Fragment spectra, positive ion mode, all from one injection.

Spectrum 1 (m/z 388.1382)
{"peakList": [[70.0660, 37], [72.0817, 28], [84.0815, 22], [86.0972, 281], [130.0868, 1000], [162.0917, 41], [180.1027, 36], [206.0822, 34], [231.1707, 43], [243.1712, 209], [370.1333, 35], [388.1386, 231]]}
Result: Small ions: 130.0868 C6H12NO2+, 86.0972 C5H12N+. Often a marker: 86.0972 (leucine or isoleucine immonium); isomers are possible. It comes off at 7.6 min.

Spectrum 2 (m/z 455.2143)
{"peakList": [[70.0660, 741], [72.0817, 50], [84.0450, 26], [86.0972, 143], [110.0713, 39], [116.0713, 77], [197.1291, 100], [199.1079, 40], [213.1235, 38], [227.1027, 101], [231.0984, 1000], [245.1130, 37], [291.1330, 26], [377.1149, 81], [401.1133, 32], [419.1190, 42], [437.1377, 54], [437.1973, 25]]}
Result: Small ions: 116.0713 C5H10NO2+, 86.0972 C5H12N+, 70.0660 C4H8N+. Often a marker: 70.0660 (proline immonium); isomers are possible. It comes off at 7.6 min.

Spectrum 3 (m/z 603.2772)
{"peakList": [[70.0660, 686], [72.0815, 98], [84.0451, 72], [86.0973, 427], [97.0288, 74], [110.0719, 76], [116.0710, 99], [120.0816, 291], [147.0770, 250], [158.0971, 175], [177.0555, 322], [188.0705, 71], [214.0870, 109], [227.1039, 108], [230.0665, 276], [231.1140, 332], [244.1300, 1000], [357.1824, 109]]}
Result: Tentative formulas, best first: C28H39N6O9+ (100% of fragment height). Small ions: 158.0971 C11H12N+, 147.0770 C5H11N2O3+, 120.0816 C8H10N+, 116.0710 C5H10NO2+, 110.0719 C5H8N3+, 97.0288 C5H5O2+, 86.0973 C5H12N+, 84.0451 C4H6NO+, 72.0815 C4H10N+, 70.0660 C4H8N+. Often a marker: 120.0816 (phenylalanine immonium), 86.0973 (leucine or isoleucine immonium), 70.0660 (proline immonium); isomers are possible. It comes off at 7.6 min.

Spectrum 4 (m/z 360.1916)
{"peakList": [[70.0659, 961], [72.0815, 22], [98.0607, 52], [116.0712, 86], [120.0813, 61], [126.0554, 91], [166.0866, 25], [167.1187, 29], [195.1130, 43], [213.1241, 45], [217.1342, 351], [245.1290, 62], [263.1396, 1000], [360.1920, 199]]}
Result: [M+H]+ of C19H25N3O4; a weak lead is Pro-Pro-Phe, O=C(O)C(Cc1ccccc1)NC(=O)C1CCCN1C(=O)C1CCCN1 or something close to it. Likely class: Polypeptides. It comes off at 7.6 min.
Fragment ions: 360.1920 C19H26N3O4+ precursor; 263.1396 C14H19N2O3+ (loss of C5H7NO); 245.1290 C14H17N2O2+; 217.1342 C13H17N2O+; 213.1241 C10H17N2O3+; 195.1130 C10H15N2O2+; 126.0554 C6H8NO2+; 120.0813 C8H10N+; 116.0712 C5H10NO2+; 98.0607 C5H8NO+; 70.0659 C4H8N+
Structure candidates for C19H25N3O4 [M+H]+, most likely first: Pro-Pro-Phe, O=C(O)C(Cc1ccccc1)NC(=O)C1CCCN1C(=O)C1CCCN1: 41%; not listed: 59%

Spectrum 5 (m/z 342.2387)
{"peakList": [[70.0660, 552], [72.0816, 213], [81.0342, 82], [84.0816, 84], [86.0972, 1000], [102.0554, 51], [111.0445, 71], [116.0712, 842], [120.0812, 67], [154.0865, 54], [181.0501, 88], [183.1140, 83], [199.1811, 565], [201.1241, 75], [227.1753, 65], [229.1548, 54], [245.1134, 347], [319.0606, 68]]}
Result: [M+H]+ of C17H31N3O4; a weak lead is Ile-Ile-Pro, CCC(C)C(N)C(=O)NC(C(=O)N1CCCC1C(=O)O)C(C)CC or something close to it. Likely class: Carboxylic acids and derivatives. It comes off at 7.6 min.
Fragment ions: 229.1548 C11H21N2O3+; 201.1241 C9H17N2O3+; 199.1811 C11H23N2O+; 183.1140 C9H15N2O2+; 181.0501 C9H9O4+; 154.0865 C8H12NO2+; 120.0812 C8H10N+; 116.0712 C5H10NO2+; 111.0445 C6H7O2+; 102.0554 C4H8NO2+; 86.0972 C5H12N+; 84.0816 C5H10N+; 81.0342 C5H5O+; 72.0816 C4H10N+; 70.0660 C4H8N+
Structure candidates for C17H31N3O4 [M+H]+, most likely first: Ile-Ile-Pro, CCC(C)C(N)C(=O)NC(C(=O)N1CCCC1C(=O)O)C(C)CC: 24%; Ile-Leu-Pro, CCC(C)C(N)C(=O)NC(CC(C)C)C(=O)N1CCCC1C(=O)O: 8%; Leu-Ile-Pro, CCC(C)C(NC(=O)C(N)CC(C)C)C(=O)N1CCCC1C(=O)O: 5%; Leu-Leu-Pro, CC(C)CC(N)C(=O)NC(CC(C)C)C(=O)N1CCCC1C(=O)O: 5%; not listed: 58%

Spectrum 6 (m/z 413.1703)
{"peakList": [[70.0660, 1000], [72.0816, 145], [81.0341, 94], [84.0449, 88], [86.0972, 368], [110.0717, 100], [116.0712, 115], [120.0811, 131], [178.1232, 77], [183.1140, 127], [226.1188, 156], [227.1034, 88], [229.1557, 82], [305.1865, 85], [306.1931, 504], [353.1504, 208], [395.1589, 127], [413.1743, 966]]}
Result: Losses from the precursor: C2H4O2 to 353.1504. Small ions: 120.0811 C8H10N+, 116.0712 C5H10NO2+, 110.0717 C5H8N3+, 86.0972 C5H12N+, 84.0449 C4H6NO+, 81.0341 C5H5O+, 72.0816 C4H10N+, 70.0660 C4H8N+. Often a marker: 86.0972 (leucine or isoleucine immonium), 70.0660 (proline immonium); isomers are possible. It comes off at 7.6 min.

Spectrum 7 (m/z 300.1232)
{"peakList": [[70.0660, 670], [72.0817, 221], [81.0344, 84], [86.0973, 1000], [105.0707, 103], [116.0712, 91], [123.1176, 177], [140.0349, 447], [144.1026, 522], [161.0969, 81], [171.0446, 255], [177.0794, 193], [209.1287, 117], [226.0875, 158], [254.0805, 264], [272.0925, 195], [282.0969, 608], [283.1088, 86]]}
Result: Losses from the precursor: C2H4 to 272.0925. Small ions: 144.1026 C7H14NO2+, 140.0349 C6H6NO3+, 123.1176 C9H15+, 116.0712 C5H10NO2+, 105.0707 C8H9+, 86.0973 C5H12N+, 81.0344 C5H5O+, 72.0817 C4H10N+, 70.0660 C4H8N+. Often a marker: 86.0973 (leucine or isoleucine immonium), 70.0660 (proline immonium); isomers are possible. It comes off at 7.6 min.

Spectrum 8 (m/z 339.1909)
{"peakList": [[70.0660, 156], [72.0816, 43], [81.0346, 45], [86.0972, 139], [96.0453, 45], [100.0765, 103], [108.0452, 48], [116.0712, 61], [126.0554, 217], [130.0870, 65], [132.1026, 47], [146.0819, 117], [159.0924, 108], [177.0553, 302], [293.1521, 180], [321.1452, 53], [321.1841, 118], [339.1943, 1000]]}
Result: Tentative composition C17H27N2O5+. It comes off at 7.6 min.
Fragment ions: 339.1943 C17H27N2O5+ precursor; 177.0553 C10H9O3+; 159.0924 C10H11N2+; 146.0819 C6H12NO3+; 132.1026 C6H14NO2+; 130.0870 C6H12NO2+; 126.0554 C6H8NO2+; 116.0712 C5H10NO2+; 108.0452 C6H6NO+; 100.0765 C5H10NO+; 96.0453 C5H6NO+; 86.0972 C5H12N+; 81.0346 C5H5O+; 72.0816 C4H10N+; 70.0660 C4H8N+

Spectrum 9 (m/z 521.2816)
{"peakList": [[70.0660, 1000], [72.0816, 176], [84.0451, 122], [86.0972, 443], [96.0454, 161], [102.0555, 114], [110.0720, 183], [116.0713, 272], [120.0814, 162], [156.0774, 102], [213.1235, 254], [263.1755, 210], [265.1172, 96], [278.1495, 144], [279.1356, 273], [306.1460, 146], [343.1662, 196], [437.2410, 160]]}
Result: Small ions: 156.0774 C6H10N3O2+, 120.0814 C8H10N+, 116.0713 C5H10NO2+, 110.0720 C5H8N3+, 102.0555 C4H8NO2+, 96.0454 C5H6NO+, 86.0972 C5H12N+, 84.0451 C4H6NO+, 72.0816 C4H10N+, 70.0660 C4H8N+. Often a marker: 120.0814 (phenylalanine immonium), 110.0720 (histidine immonium), 86.0972 (leucine or isoleucine immonium); isomers are possible. It comes off at 7.6 min.

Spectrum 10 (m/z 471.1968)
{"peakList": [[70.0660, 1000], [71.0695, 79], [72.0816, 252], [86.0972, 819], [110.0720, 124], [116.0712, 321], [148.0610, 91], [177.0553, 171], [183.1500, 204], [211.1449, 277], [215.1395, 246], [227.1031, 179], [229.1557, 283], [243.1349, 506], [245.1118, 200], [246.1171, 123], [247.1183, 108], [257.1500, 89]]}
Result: Tentative formulas, best first: C21H31N2O10+ (89% of fragment height). If C21H31N2O10+: fragments: 257.1500 C12H21N2O4+, 247.1183 C11H19O6+, 243.1349 C11H19N2O4+, 229.1557 C11H21N2O3+, 227.1031 C10H15N2O4+, 215.1395 C10H19N2O3+, 211.1449 C11H19N2O2+, 183.1500 C10H19N2O+, 177.0553 C10H9O3+, 148.0610 C5H10NO4+, 116.0712 C5H10NO2+, 86.0972 C5H12N+, 72.0816 C4H10N+, 70.0660 C4H8N+. It comes off at 7.6 min.

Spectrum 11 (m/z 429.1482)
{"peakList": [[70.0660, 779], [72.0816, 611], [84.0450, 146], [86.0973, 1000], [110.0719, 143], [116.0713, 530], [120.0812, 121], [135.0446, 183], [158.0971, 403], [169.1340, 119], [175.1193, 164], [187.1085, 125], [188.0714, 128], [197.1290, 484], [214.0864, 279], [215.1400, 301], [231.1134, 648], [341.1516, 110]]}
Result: Tentative formulas, best first: C22H25N2O5S+ (90% of fragment height). Small ions: 169.1340 C9H17N2O+, 158.0971 C11H12N+, 120.0812 C8H10N+, 116.0713 C5H10NO2+, 110.0719 C5H8N3+, 86.0973 C5H12N+, 84.0450 C4H6NO+, 72.0816 C4H10N+, 70.0660 C4H8N+. Often a marker: 86.0973 (leucine or isoleucine immonium), 70.0660 (proline immonium); isomers are possible. It comes off at 7.6 min.

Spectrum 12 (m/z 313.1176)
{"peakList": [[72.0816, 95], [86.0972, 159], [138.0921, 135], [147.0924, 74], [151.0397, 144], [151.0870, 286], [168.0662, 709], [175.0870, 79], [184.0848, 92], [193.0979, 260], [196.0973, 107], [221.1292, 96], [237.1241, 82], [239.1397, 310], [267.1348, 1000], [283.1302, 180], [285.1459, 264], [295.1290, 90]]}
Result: Small ions: 168.0662 C8H10NO3+, 151.0870 C8H11N2O+, 147.0924 C9H11N2+, 138.0921 C8H12NO+, 86.0972 C5H12N+, 72.0816 C4H10N+. Often a marker: 86.0972 (leucine or isoleucine immonium); isomers are possible. It comes off at 7.6 min.

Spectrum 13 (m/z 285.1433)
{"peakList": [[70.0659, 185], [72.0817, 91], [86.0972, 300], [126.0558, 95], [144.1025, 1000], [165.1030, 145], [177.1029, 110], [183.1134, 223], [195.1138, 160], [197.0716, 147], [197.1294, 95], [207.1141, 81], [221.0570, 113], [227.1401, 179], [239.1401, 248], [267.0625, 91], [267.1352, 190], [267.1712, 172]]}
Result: Tentative composition C13H21N2O5+. It comes off at 7.6 min.
Fragment ions: 267.1352 C13H19N2O4+ (loss of H2O); 239.1401 C12H19N2O3+ (loss of CH2O2); 227.1401 C11H19N2O3+ (loss of C2H2O2); 207.1141 C11H15N2O2+ (loss of C2H6O3); 197.1294 C10H17N2O2+ (loss of C3H4O3); 197.0716 C12H9N2O+ (loss of CH12O4); 195.1138 C10H15N2O2+ (loss of C3H6O3); 183.1134 C9H15N2O2+; 177.1029 C10H13N2O+; 165.1030 C9H13N2O+; 144.1025 C7H14NO2+; 126.0558 C6H8NO2+; 86.0972 C5H12N+; 72.0817 C4H10N+; 70.0659 C4H8N+

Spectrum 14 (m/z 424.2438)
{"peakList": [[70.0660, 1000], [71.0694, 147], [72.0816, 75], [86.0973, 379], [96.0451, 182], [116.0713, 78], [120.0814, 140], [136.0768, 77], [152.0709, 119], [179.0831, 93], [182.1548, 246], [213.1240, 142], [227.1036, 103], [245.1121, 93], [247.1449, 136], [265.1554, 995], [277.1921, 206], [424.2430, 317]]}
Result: Tentative composition C21H34N3O6+. It comes off at 7.6 min.
Fragment ions: 424.2430 C21H34N3O6+ precursor; 277.1921 C16H25N2O2+; 265.1554 C14H21N2O3+; 247.1449 C14H19N2O2+; 227.1036 C10H15N2O4+; 213.1240 C10H17N2O3+; 182.1548 C11H20NO+; 179.0831 C9H11N2O2+; 152.0709 C8H10NO2+; 136.0768 C8H10NO+; 120.0814 C8H10N+; 116.0713 C5H10NO2+; 96.0451 C5H6NO+; 86.0973 C5H12N+; 72.0816 C4H10N+; 70.0660 C4H8N+

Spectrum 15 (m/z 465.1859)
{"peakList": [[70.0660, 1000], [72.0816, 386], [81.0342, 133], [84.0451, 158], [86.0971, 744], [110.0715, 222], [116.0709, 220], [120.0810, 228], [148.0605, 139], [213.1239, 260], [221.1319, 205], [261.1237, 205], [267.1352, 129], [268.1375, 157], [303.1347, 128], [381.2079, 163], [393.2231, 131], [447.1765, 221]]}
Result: Losses from the precursor: H2O to 447.1765, C6H10O5 to 303.1347. Small ions: 120.0810 C8H10N+, 116.0709 C5H10NO2+, 110.0715 C5H8N3+, 86.0971 C5H12N+, 84.0451 C4H6NO+, 81.0342 C5H5O+, 72.0816 C4H10N+, 70.0660 C4H8N+. Often a marker: 120.0810 (phenylalanine immonium), 110.0715 (histidine immonium), 86.0971 (leucine or isoleucine immonium); isomers are possible. It comes off at 7.6 min.

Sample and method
Source given for the study: cereal vinegar sediment (food)
Instrument: Q Exactive HF-X
Method: positive mode, HSS T3, Q Exactive HF-X
Material: cereal vinegar sediment
Extract: 80% methanol
Data set: LC-MS raw data for cereal vinegar sediments
